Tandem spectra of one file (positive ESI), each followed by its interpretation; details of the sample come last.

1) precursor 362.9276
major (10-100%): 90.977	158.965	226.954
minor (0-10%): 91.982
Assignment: Likely inorganic or metal-containing ion. It comes off at 684 s.

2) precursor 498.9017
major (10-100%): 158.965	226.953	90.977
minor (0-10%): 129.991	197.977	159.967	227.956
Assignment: Reads as salt cluster ion (C7H3O10F6Na6+). It comes off at 688 s.

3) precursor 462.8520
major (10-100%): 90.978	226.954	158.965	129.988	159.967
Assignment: Likely inorganic or metal-containing ion. It comes off at 689 s.

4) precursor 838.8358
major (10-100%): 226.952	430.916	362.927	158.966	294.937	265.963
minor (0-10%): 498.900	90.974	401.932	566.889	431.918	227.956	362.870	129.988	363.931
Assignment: Reads as salt cluster ion (C12H8O20F6Na11+). It comes off at 690 s.

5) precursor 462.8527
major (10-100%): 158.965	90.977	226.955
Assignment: Reads as salt cluster ion (C4H8O10Cl2Na6K+). It comes off at 691 s.

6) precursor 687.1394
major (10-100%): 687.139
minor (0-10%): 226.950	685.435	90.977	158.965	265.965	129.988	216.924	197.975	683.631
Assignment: Likely inorganic or metal-containing ion. It comes off at 692 s.

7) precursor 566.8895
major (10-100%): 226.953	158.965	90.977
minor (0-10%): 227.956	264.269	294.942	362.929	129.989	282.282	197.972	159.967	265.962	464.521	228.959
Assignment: Likely inorganic or metal-containing ion. It comes off at 697 s.

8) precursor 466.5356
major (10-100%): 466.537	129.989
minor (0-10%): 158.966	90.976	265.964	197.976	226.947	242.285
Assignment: Likely inorganic or metal-containing ion. It comes off at 697 s.

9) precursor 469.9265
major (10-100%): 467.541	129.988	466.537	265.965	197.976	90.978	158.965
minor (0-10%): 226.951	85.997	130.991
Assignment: Likely inorganic or metal-containing ion. It comes off at 697 s.

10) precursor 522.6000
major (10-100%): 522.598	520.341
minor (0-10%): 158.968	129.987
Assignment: Ion formula C36H76N+; adduct and structure open. A better scan would help confirm this. It comes off at 702 s.

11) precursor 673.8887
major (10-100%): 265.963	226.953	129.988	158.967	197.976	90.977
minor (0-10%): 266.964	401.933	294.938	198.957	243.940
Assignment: Likely inorganic or metal-containing ion. It comes off at 703 s.

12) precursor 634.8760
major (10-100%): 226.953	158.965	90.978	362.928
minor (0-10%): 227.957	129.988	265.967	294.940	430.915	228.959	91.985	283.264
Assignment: Likely inorganic or metal-containing ion. It comes off at 710 s.

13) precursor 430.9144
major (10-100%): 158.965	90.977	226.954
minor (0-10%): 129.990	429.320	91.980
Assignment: Reads as salt cluster ion (C6H6O12Na7+). It comes off at 711 s.

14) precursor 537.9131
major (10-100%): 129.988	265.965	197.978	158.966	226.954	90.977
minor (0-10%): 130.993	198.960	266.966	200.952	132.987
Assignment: Likely inorganic or metal-containing ion. It comes off at 712 s.

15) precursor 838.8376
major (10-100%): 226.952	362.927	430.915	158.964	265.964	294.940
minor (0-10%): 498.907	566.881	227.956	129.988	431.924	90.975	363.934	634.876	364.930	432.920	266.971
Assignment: Reads as salt cluster ion (C12H8O20F6Na11+). It comes off at 714 s.

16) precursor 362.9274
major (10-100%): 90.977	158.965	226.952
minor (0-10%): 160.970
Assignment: Likely inorganic or metal-containing ion. It comes off at 714 s.

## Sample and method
Organism: Mus musculus
Mass spectrometer: impact
Preparation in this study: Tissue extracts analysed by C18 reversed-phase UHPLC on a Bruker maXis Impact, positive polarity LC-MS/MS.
Treatment: GBS colonization
Method: C18 RP-UHPLC positive maXis Impact
Material: cervix
